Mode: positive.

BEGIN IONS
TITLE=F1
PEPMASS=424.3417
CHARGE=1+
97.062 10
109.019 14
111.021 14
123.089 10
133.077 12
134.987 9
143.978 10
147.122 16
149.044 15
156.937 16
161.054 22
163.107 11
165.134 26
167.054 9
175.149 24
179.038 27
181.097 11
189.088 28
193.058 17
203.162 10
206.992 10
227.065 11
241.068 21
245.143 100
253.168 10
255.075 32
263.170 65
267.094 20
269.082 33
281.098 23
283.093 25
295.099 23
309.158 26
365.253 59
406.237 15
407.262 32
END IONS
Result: Best ion formula, uncertain: C25H46NO4+. This scan alone may not settle the call. Some main peaks are unassigned, so the spectrum may be mixed. Elutes at 398 s.

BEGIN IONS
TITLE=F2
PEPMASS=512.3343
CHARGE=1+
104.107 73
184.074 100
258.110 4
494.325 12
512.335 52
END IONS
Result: A weak lead: LPC 16:0;O, C24H50NO8P, [M+H]+. Estimated probability 0.99. Elutes at 402 s.
Peak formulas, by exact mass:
104.107 C5H14NO+
184.074 C5H15NO4P+
258.110 C8H21NO6P+
494.325 C24H49NO7P+ loss of H2O
512.335 C24H51NO8P+ (precursor)

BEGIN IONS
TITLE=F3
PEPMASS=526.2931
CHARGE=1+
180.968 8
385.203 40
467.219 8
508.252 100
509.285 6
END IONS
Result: Best ion formula, uncertain: C27H45NO7P+. This scan alone may not settle the call. Some main peaks are unassigned, so the spectrum may be mixed. Elutes at 406 s.

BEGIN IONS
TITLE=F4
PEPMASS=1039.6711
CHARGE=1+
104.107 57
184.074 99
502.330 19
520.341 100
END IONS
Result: Best ion formula, uncertain: C52H101N2O14P2+. Likely class: Glycerophospholipids. Estimated probability 0.84. Elutes at 412 s.
Peak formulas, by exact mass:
104.107 C5H14NO+
184.074 C5H15NO4P+

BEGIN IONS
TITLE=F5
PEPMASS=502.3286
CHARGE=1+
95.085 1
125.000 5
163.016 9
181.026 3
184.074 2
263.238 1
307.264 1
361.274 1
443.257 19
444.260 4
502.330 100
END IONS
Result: Probably LPC O-18:4, C26H48NO6P, as [M+H]+. Estimated probability 0.87. Elutes at 413 s.
Peak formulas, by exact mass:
95.085 C7H11+
125.000 C2H6O4P+
163.016 C5H8O4P+
181.026 C5H10O5P+
184.074 C5H15NO4P+
263.238 C18H31O+
307.264 C20H35O2+
361.274 C23H37O3+
443.257 C23H40O6P+ loss of C3H9N
502.330 C26H49NO6P+ (precursor)

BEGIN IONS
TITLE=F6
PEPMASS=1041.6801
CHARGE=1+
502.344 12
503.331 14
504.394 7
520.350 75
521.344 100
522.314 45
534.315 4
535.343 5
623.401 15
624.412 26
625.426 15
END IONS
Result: Best ion formula, uncertain: C52H101N2O14P2+. The selected precursor is its M+2 isotope peak. Elutes at 413 s.

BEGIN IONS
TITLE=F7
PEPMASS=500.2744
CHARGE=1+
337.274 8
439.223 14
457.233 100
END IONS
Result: A weak lead: LPE 18:2, C23H44NO7P, [M+Na]+. Estimated probability 0.53. Elutes at 424 s.
Peak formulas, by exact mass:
337.274 C21H37O3+
439.223 C21H37NaO6P+ loss of C2H7NO
457.233 C21H39NaO7P+ loss of C2H5N

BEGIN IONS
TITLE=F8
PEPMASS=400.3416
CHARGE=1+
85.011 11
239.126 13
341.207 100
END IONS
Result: Ion formula C23H46NO4+; adduct and structure open. Some main peaks are unassigned, so the spectrum may be mixed. Elutes at 434 s.

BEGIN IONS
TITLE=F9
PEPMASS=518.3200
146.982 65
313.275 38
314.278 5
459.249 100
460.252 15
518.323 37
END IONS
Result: A weak lead: LPC 16:0, C24H50NO7P, [M+Na]+. Estimated probability 0.64. Elutes at 434 s.
Peak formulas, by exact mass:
146.982 C2H5NaO4P+
313.275 C19H37O3+
459.249 C21H41NaO7P+ loss of C3H9N
518.323 C24H50NNaO7P+ (precursor)

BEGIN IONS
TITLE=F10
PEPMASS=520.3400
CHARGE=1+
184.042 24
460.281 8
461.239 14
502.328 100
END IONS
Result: Best ion formula, uncertain: C26H51NO7P+. Estimated probability 0.52. Elutes at 437 s.
Peak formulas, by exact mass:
460.281 C23H43NO6P+ loss of C3H8O
502.328 C26H49NO6P+ loss of H2O

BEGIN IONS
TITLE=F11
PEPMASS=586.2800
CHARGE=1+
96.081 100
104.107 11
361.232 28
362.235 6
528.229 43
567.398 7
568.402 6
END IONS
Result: Low-mass fragments fit 104.107 C5H14NO+, 96.081 C6H10N+. Elutes at 443 s.

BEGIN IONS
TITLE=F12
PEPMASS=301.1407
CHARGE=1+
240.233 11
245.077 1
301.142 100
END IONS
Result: Ion formula C16H22NaO4+; adduct and structure open. Another ion of the same compound would help confirm this. Elutes at 450 s.

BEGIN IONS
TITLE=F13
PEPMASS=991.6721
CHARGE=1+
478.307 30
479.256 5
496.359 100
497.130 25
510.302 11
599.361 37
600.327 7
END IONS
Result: Ion formula C48H101N2O14P2+; adduct and structure open. This scan alone may not settle the call. Estimated probability 0.96. Elutes at 452 s.
Peak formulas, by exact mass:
510.302 C34H40NO3+
599.361 C27H57N2O8P2+
600.327 C23H56NO12P2+

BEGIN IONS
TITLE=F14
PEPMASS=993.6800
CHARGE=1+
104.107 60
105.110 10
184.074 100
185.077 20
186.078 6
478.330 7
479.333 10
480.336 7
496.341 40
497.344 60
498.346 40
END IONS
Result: Best ion formula, uncertain: C48H101N2O14P2+. The selected precursor is its M+2 isotope peak. Estimated probability 0.78. Elutes at 454 s.

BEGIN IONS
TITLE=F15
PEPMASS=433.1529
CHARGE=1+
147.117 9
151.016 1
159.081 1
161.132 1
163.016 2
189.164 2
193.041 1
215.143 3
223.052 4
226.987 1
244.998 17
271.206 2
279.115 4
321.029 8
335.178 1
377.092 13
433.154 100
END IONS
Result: Mass differences fit C4H8 to 377.092. Low-mass fragments fit 161.132 C12H17+, 147.117 C11H15+. Formula candidates: C24H27NaO4P+ (score 0.28, explains 100%). Elutes at 458 s.

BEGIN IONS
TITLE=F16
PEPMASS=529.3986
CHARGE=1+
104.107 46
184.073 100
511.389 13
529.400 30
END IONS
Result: Mass differences fit H2O to 511.389. Low-mass fragments fit 104.107 C5H14NO+. Commonly read as 104.107 (choline), though other structures fit. Formula candidates: C25H58N2O7P+ (score 0.22, explains 100%). Elutes at 462 s.

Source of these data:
Species: Homo sapiens
MS platform: LTQ Velos ETD
Sample: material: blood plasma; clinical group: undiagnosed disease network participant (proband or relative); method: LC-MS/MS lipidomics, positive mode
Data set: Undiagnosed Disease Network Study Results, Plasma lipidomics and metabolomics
